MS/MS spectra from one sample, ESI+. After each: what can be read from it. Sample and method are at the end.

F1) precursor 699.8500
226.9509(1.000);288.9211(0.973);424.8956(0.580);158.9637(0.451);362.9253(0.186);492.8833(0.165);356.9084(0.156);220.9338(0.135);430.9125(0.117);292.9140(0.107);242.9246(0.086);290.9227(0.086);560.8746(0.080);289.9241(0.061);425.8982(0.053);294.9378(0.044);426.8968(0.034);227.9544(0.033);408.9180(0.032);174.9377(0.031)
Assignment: Likely inorganic or metal-containing ion. Elutes at 2.6 min.

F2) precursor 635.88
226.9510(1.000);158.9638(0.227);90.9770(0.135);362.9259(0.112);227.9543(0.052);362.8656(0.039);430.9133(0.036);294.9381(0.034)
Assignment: Likely inorganic or metal-containing ion. Elutes at 2.6 min.

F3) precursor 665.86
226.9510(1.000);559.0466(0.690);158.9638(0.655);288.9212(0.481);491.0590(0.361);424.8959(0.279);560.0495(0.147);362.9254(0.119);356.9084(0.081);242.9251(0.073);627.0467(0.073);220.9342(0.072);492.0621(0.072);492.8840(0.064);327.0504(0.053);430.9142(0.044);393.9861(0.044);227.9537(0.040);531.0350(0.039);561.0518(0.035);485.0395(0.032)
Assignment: Likely inorganic or metal-containing ion. Elutes at 2.7 min.

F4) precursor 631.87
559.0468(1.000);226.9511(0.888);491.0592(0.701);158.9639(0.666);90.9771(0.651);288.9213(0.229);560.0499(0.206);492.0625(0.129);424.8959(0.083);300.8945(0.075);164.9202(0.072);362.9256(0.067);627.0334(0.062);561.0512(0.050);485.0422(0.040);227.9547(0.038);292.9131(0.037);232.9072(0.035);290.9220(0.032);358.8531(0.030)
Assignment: Likely inorganic or metal-containing ion. Elutes at 2.7 min.

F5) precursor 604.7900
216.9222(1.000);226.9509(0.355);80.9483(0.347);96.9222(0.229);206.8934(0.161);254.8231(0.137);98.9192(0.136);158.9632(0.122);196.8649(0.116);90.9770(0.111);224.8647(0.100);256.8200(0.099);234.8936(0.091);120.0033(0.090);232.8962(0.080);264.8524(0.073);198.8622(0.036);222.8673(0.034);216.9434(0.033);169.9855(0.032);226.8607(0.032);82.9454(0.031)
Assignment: Likely inorganic or metal-containing ion. Elutes at 2.7 min.

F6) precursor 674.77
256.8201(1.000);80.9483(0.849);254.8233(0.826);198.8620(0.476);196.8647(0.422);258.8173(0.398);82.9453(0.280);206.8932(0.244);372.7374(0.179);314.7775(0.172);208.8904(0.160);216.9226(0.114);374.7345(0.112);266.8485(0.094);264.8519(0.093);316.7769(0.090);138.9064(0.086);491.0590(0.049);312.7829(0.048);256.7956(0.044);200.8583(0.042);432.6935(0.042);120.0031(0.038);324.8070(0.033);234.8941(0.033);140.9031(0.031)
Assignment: Likely inorganic or metal-containing ion. Elutes at 2.7 min.

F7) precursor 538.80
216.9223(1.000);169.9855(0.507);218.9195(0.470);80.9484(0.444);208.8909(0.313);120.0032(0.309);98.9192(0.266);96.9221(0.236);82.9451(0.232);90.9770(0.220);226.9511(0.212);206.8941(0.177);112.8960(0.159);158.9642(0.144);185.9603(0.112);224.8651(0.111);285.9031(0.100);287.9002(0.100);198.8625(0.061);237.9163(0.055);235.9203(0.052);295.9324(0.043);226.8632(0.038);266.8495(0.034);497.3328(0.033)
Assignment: Likely inorganic or metal-containing ion. Elutes at 2.7 min.

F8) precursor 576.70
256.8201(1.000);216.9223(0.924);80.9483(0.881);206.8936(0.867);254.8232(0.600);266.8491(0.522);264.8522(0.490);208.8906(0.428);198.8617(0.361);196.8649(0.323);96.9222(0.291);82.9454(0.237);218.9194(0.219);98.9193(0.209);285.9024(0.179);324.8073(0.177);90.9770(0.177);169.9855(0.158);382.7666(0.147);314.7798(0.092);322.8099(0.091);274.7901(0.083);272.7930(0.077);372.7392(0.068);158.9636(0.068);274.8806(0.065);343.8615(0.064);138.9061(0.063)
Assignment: Likely inorganic or metal-containing ion. Elutes at 2.7 min.

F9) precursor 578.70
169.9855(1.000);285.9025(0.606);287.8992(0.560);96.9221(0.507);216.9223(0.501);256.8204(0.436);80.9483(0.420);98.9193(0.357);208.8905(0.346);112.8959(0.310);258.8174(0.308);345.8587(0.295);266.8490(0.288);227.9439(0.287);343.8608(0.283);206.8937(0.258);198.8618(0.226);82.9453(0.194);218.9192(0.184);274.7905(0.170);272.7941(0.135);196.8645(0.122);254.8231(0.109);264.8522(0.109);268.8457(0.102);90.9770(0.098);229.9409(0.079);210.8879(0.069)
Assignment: Likely inorganic or metal-containing ion. Elutes at 2.8 min.

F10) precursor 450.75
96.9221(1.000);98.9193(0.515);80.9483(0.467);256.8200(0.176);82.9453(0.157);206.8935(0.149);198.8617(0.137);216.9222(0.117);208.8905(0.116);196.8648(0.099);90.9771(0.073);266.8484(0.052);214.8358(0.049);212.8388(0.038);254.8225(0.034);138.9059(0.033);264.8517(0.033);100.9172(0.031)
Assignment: Likely inorganic or metal-containing ion. Elutes at 2.8 min.

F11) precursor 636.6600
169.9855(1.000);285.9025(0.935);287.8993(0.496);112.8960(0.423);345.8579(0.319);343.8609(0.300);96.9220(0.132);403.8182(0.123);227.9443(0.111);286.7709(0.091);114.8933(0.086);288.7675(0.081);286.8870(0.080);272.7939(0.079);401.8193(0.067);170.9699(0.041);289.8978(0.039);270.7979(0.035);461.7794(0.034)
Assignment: Likely inorganic or metal-containing ion. Elutes at 2.8 min.

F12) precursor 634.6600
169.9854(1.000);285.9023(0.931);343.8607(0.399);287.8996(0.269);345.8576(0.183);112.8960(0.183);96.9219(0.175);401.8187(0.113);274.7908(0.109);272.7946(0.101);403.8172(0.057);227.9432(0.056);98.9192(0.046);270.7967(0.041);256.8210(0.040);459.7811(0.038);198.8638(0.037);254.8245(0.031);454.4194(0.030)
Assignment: Likely inorganic or metal-containing ion. Elutes at 2.8 min.

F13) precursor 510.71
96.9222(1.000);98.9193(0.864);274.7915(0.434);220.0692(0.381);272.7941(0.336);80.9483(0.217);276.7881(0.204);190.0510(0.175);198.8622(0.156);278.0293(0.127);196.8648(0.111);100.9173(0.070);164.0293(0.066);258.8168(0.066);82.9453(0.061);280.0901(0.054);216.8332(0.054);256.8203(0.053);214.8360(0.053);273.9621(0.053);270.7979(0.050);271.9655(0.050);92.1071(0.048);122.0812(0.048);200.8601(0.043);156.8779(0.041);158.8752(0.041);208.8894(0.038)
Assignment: Likely inorganic or metal-containing ion. Elutes at 2.8 min.

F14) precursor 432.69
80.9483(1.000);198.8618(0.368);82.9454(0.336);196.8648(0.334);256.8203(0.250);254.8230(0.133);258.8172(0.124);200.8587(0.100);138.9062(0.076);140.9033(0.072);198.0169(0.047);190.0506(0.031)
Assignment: Likely inorganic or metal-containing ion. Elutes at 2.8 min.

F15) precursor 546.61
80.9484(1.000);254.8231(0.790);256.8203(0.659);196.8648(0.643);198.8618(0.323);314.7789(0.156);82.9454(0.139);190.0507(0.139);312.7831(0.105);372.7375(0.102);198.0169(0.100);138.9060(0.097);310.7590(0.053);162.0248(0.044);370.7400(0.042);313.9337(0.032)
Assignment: Likely inorganic or metal-containing ion. Elutes at 2.8 min.

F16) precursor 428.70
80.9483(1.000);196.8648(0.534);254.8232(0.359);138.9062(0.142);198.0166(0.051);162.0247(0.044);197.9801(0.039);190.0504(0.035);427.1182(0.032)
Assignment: Likely inorganic or metal-containing ion. Elutes at 2.8 min.

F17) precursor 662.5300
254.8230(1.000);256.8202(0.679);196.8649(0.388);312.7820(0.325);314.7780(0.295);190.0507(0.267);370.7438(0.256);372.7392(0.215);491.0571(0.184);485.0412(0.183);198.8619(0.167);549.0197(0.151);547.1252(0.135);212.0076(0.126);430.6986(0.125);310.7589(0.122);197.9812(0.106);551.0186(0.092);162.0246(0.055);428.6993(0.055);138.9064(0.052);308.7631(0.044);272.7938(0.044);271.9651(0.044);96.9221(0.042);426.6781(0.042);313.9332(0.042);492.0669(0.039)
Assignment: Likely inorganic or metal-containing ion. Elutes at 2.8 min.

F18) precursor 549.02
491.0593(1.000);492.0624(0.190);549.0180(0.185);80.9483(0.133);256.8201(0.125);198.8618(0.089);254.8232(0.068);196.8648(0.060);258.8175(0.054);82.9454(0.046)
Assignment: Likely inorganic or metal-containing ion. Elutes at 2.9 min.

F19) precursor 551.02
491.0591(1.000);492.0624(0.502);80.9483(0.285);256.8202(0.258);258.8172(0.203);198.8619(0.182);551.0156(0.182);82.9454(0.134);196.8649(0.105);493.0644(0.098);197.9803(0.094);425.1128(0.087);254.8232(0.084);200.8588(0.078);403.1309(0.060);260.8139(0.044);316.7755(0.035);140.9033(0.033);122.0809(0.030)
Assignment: Likely inorganic or metal-containing ion. Elutes at 2.9 min.

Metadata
Species: Theonella swinhoei
Acquired on: Q Exactive
Preparation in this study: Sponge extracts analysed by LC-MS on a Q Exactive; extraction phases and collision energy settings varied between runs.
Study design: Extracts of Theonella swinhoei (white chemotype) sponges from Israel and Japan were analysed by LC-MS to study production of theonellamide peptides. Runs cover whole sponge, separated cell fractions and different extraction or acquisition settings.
Project: Theonella swinhoei (white chemotype)
Repository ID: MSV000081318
